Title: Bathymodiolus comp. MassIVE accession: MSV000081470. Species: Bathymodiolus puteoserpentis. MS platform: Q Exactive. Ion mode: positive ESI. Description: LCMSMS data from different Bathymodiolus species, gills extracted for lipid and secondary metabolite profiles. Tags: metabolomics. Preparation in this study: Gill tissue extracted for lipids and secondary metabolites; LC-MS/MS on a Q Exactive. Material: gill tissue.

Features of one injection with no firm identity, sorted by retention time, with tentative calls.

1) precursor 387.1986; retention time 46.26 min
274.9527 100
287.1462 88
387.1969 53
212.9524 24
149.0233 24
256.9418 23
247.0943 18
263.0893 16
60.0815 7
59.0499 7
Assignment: Fragments with one fitting formula: 149.0233 C8H5O3+, 60.0815 C3H10N+. Often a marker: 149.0233 (phthalate); isomers are possible.

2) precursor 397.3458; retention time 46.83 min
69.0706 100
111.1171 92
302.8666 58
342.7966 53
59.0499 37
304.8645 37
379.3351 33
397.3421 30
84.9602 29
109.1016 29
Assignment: The ion is C28H45O+.

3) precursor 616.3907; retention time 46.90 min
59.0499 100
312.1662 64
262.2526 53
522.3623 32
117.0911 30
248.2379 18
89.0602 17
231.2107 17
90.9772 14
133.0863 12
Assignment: Best ion formula, uncertain: C28H58NO13+. The call may need more than this one scan. (p = 0.65).
Assigned peaks: 59.0499 = C3H7O+; 89.0602 = C4H9O2+; 117.0911 = C6H13O2+; 133.0863 = C6H13O3+; 231.2107 = C17H27+; 248.2379 = C17H30N+; 312.1662 = C12H26NO8+

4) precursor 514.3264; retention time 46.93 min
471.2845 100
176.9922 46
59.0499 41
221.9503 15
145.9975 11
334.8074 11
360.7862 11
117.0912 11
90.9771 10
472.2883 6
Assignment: A weak lead: LPE O-20:2, C25H50NO6P, [M+Na]+. (p = 0.69).
Assigned peaks: 59.0499 = C3H7O+; 117.0912 = C6H13O2+; 145.9975 = C2H6NNaO3P+; 176.9922 = C3H7NaO5P+; 471.2845 = C23H45NaO6P+

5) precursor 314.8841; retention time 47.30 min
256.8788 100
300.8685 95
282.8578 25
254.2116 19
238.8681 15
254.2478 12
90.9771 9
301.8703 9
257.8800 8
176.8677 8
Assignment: Likely inorganic or metal-containing ion. (p = 0.80)

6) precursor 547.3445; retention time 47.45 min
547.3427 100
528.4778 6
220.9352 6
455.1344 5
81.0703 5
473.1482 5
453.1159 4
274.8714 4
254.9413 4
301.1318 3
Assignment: Fragments with one fitting formula: 81.0703 C6H9+.

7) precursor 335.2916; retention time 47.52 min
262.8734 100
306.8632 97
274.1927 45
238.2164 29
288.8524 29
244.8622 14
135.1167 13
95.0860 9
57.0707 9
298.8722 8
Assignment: Fragments with one fitting formula: 135.1167 C10H15+, 95.0860 C7H11+.

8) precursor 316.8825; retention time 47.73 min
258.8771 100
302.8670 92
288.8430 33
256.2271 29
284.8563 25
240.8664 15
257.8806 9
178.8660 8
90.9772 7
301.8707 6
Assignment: Likely inorganic or metal-containing ion. (p = 0.80)

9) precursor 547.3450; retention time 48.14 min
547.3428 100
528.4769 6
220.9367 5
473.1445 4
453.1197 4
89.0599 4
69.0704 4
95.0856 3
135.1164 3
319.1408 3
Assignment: Fragments with one fitting formula: 95.0856 C7H11+, 89.0599 C4H9O2+, 69.0704 C5H9+. Often a marker: 89.0599 (polyethylene glycol unit); isomers are possible.

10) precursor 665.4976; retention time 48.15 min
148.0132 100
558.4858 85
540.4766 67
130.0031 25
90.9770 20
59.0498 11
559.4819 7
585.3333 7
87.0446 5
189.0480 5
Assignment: C36H71N2NaO5P+; most likely C36H71N2O5P as [M+Na]+. No structure assigned. This ion alone may not settle the call. (p = 0.82).
Assigned peaks: 59.0498 = C3H7O+; 87.0446 = C4H7O2+; 148.0132 = C2H8NNaO3P+; 540.4766 = C34H63NNaO2+

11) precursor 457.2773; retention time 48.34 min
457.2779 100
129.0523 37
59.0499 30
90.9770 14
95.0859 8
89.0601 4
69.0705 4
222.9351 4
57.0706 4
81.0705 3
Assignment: Best ion formula, uncertain: C22H42NaO8+. (p = 0.54).
Assigned peaks: 57.0706 = C4H9+; 59.0499 = C3H7O+; 69.0705 = C5H9+; 81.0705 = C6H9+; 89.0601 = C4H9O2+; 95.0859 = C7H11+; 129.0523 = C4H10NaO3+; 457.2779 = precursor

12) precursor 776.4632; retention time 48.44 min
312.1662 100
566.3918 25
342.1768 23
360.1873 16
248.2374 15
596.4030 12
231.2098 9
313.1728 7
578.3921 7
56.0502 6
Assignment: Losses from the precursor: C6H12O6 to 596.4030. Fragments with one fitting formula: 56.0502 C3H6N+.

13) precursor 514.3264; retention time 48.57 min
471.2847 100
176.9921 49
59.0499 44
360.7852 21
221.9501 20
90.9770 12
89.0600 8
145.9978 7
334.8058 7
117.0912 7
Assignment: A weak lead: LPE O-20:2, C25H50NO6P, [M+Na]+. (p = 0.69).
Assigned peaks: 59.0499 = C3H7O+; 117.0912 = C6H13O2+; 145.9978 = C2H6NNaO3P+; 176.9921 = C3H7NaO5P+; 471.2847 = C23H45NaO6P+

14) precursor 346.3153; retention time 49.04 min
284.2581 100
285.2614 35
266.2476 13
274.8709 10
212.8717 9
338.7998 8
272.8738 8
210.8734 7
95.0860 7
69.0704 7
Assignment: Fragments with one fitting formula: 95.0860 C7H11+, 69.0704 C5H9+.

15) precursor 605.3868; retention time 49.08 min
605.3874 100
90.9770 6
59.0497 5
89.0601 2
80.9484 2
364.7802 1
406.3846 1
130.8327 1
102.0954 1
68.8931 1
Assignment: Fragments with one fitting formula: 89.0601 C4H9O2+, 59.0497 C3H7O+. Often a marker: 89.0601 (polyethylene glycol unit); isomers are possible.
